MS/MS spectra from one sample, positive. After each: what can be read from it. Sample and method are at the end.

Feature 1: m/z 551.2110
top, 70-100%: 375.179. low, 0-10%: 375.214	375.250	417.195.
Likely formula C25H36O12 ([M+Na]+, ion C25H36NaO12+). CE 25.
Assigned peaks: m/z 375.179 C19H28NaO6+ (loss of C6H8O6) | m/z 375.214 C20H32NaO5+ (loss of C5H4O7)

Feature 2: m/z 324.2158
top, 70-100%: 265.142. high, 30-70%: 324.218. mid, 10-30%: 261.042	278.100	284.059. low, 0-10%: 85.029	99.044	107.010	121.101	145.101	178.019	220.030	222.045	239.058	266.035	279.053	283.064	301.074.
Best ion formula, uncertain: C18H30NO4+. CE 20.

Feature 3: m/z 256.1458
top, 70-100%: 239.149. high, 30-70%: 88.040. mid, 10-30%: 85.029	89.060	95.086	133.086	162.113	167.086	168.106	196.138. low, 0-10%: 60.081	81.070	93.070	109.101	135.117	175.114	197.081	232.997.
Fragments with one fitting formula: 135.117 C10H15+, 109.101 C8H13+, 95.086 C7H11+, 93.070 C7H9+, 81.070 C6H9+, 60.081 C3H10N+. No confident formula. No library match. CE 15.

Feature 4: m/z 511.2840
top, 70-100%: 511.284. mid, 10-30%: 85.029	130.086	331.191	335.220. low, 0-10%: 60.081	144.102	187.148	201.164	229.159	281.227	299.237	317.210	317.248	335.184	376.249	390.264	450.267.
Formula candidates: C26H43N2O6S+ 0.51. Assuming C26H43N2O6S+: main product ions: 450.267 C25H40NO4S+, 390.264 C23H36NO4+, 376.249 C22H34NO4+, 335.184 C23H27S+, 331.191 C20H27O4+, 317.248 C21H33O2+, 299.237 C21H31O+, 281.227 C21H29+, 229.159 C16H21O+, 201.164 C15H21+, 187.148 C14H19+, 144.102 C7H14NO2+, 130.086 C6H12NO2+, 85.029 C4H5O2+, 60.081 C3H10N+. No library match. CE 25.

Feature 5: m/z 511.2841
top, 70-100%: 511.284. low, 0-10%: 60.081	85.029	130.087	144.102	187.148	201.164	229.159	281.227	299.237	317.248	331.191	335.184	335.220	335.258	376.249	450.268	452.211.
Precursor loses C3H9N to 452.211. Formula candidates: C26H43N2O6S+ 0.59. Assuming C26H43N2O6S+: peaks explained: 452.211 C23H34NO6S+, 450.268 C25H40NO4S+, 376.249 C22H34NO4+, 335.258 C21H35O3+, 335.184 C23H27S+, 331.191 C20H27O4+, 317.248 C21H33O2+, 299.237 C21H31O+, 281.227 C21H29+, 229.159 C16H21O+, 201.164 C15H21+, 187.148 C14H19+, 144.102 C7H14NO2+, 130.087 C6H12NO2+, 85.029 C4H5O2+, 60.081 C3H10N+. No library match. CE 20.

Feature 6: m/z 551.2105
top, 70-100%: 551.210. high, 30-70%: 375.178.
Likely formula C25H36O12 ([M+Na]+, ion C25H36NaO12+). CE 10.
Assigned peaks: m/z 375.178 C19H28NaO6+ (loss of C6H8O6) | m/z 551.210 C25H36NaO12+ precursor

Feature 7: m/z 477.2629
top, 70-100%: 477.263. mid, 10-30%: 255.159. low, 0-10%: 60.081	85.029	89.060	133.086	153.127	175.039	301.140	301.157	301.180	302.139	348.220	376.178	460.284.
Fragments with one fitting formula: 153.127 C10H17O+, 133.086 C6H13O3+, 89.060 C4H9O2+, 85.029 C4H5O2+, 60.081 C3H10N+. No confident formula. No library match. CE 20.

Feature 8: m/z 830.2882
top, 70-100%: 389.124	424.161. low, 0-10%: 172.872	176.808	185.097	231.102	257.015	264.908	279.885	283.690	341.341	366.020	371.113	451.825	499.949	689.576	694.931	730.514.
Likely formula C20H22O9 ([2M+NH4]+, ion C40H48NO18+). This ion alone may not settle the call. CE 10.
Assigned peaks: m/z 185.097 C13H13O+ | m/z 231.102 C14H15O3+ | m/z 257.015 C6H9O11+ | m/z 389.124 C20H21O8+ | m/z 424.161 C20H26NO9+

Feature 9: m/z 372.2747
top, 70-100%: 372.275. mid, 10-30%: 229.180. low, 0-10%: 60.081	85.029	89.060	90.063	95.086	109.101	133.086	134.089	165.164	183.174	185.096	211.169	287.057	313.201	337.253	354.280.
Best ion formula, uncertain: C20H38NO5+. CE 20.
Assigned peaks: m/z 60.081 C3H10N+ | m/z 85.029 C4H5O2+ | m/z 95.086 C7H11+ | m/z 109.101 C8H13+ | m/z 165.164 C12H21+ | m/z 183.174 C12H23O+ (loss of C8H15NO4) | m/z 185.096 C13H13O+ (loss of C7H25NO4) | m/z 211.169 C13H23O2+ (loss of C7H15NO3) | m/z 229.180 C13H25O3+ (loss of C7H13NO2) | m/z 313.201 C17H29O5+ (loss of C3H9N) | m/z 372.275 C20H38NO5+ precursor

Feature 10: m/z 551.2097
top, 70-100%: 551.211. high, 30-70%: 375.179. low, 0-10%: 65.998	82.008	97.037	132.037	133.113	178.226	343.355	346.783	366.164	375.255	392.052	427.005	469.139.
Likely formula C25H36O12 ([M+Na]+, ion C25H36NaO12+). A better scan would help confirm this. CE 10.
Assigned peaks: m/z 375.179 C19H28NaO6+ (loss of C6H8O6) | m/z 551.211 C25H36NaO12+ precursor

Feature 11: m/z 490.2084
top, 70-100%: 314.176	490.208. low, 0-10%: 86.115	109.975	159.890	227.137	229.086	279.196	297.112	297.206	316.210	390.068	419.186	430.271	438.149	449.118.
Likely formula C25H31NO9 ([M+H]+, ion C25H32NO9+). A better scan would help confirm this. CE 10.
Assigned peaks: m/z 229.086 C14H13O3+ | m/z 314.176 C19H24NO3+ (loss of C6H8O6) | m/z 490.208 C25H32NO9+ precursor

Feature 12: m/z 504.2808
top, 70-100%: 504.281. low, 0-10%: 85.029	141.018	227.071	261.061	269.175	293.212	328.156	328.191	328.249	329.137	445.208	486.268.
Precursor loses C3H9N to 445.208, C6H8O6 to 328.249. Fragments with one fitting formula: 141.018 C6H5O4+, 85.029 C4H5O2+. No confident formula. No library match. CE 20.

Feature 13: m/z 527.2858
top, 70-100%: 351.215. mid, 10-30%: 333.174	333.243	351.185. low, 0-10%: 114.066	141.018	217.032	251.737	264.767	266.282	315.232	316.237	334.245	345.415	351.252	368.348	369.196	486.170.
Composition C27H43O10+; not identified further. This ion alone may not settle the call. CE 25.

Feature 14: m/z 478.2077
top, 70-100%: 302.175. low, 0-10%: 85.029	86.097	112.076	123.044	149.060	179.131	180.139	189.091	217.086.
Likely formula C24H31NO9 ([M+H]+, ion C24H32NO9+). CE 40.
Assigned peaks: m/z 85.029 C4H5O2+ | m/z 86.097 C5H12N+ | m/z 112.076 C6H10NO+ | m/z 123.044 C7H7O2+ | m/z 217.086 C13H13O3+ | m/z 302.175 C18H24NO3+ (loss of C6H8O6)

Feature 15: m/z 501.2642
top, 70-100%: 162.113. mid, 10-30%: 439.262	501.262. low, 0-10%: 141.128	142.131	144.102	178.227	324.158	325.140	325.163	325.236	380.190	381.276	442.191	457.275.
Fragments with one fitting formula: 162.113 C7H16NO3+, 141.128 C9H17O+. No confident formula. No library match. CE 20.

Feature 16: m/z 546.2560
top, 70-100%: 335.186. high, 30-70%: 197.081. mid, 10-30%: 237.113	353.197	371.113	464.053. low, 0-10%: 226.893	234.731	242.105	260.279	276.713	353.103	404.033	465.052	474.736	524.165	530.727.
Likely formula C25H36O12 ([M+NH4]+, ion C25H40NO12+). A better scan would help confirm this. CE 10.
Assigned peaks: m/z 197.081 C10H13O4+ | m/z 237.113 C13H17O4+ | m/z 335.186 C19H27O5+ | m/z 353.197 C19H29O6+ (loss of C6H11NO6)

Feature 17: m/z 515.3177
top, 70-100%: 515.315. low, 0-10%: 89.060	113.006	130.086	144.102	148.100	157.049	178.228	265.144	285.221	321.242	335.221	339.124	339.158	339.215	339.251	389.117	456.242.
Fragments with one fitting formula: 157.049 C7H9O4+, 144.102 C7H14NO2+, 130.086 C6H12NO2+, 89.060 C4H9O2+. No confident formula. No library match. CE 20.

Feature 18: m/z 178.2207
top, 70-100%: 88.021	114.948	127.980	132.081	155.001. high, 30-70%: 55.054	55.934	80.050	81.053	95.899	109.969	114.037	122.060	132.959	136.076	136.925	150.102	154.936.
No confident formula. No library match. CE 30.

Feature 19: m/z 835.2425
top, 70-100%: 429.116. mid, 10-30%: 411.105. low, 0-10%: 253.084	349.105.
Best ion formula, uncertain: C40H44NaO18+. A better scan would help confirm this. CE 25.
Assigned peaks: m/z 349.105 C19H18NaO5+ | m/z 411.105 C20H20NaO8+ | m/z 429.116 C20H22NaO9+

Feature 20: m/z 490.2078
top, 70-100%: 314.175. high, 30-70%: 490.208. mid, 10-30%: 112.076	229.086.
Best ion formula, uncertain: C25H32NO9+. CE 15.
Assigned peaks: m/z 112.076 C6H10NO+ | m/z 229.086 C14H13O3+ | m/z 314.175 C19H24NO3+ (loss of C6H8O6) | m/z 490.208 C25H32NO9+ precursor

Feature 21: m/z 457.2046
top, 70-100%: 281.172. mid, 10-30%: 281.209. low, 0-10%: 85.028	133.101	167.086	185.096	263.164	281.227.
Likely formula C20H34O10 ([M+Na]+, ion C20H34NaO10+). A better scan would help confirm this. CE 30.
Assigned peaks: m/z 185.096 C13H13O+ | m/z 281.172 C14H26NaO4+ (loss of C6H8O6) | m/z 281.209 C15H30NaO3+ (loss of C5H4O7)

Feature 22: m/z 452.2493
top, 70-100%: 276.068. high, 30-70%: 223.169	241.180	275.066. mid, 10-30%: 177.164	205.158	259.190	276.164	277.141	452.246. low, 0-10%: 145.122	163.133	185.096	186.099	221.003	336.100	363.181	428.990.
Likely formula C20H34O10 ([M+NH4]+, ion C20H38NO10+). CE 20.

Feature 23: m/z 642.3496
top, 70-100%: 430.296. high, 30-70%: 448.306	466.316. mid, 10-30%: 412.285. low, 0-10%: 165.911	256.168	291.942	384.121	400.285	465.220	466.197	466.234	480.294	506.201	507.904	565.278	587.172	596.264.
Likely formula C32H51NO12 ([M+H]+, ion C32H52NO12+). CE 15.
Ranked candidates for C32H51NO12 [M+H]+: CC(CCC(=O)NCC(=O)O)C1CCC2C3C(O)CC4CC(OC5OC(C(=O)O)C(O)C(O)C5O)CCC4(C)C3CC(O)C12C (0.15) | something else (0.85)
Assigned peaks: m/z 400.285 C25H38NO3+ | m/z 412.285 C26H38NO3+ | m/z 430.296 C26H40NO4+ | m/z 448.306 C26H42NO5+ (loss of C6H10O7) | m/z 466.316 C26H44NO6+ (loss of C6H8O6)

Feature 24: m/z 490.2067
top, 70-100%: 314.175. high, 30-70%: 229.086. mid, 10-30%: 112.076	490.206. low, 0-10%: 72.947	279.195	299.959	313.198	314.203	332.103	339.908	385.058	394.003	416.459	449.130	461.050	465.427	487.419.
Best ion formula, uncertain: C25H32NO9+. CE 20.
Assigned peaks: m/z 112.076 C6H10NO+ | m/z 229.086 C14H13O3+ | m/z 314.175 C19H24NO3+ (loss of C6H8O6) | m/z 490.206 C25H32NO9+ precursor

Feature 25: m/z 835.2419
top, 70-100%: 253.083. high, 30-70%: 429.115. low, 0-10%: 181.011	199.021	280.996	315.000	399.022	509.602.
Best ion formula, uncertain: C40H44NaO18+. CE 25.
Ranked candidates for C20H22O9 [2M+Na]+: Naproxen Glucuronide, COc1ccc2cc(C(C)C(=O)OC3OC(C(=O)O)C(O)C(O)C3O)ccc2c1 (0.30) | COc1ccc2cc(C(C)C(=O)OC3C(C(=O)O)OC(O)C(O)C3O)ccc2c1 (0.05) | COc1cccc2cc(C(C)C(=O)OC3OC(C(=O)O)C(O)C(O)C3O)ccc12 (0.03) | something else (0.62)
Assigned peaks: m/z 199.021 C6H8NaO6+ | m/z 253.083 C14H14NaO3+ | m/z 429.115 C20H22NaO9+

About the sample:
Organism listed for the study: Homo sapiens
Project: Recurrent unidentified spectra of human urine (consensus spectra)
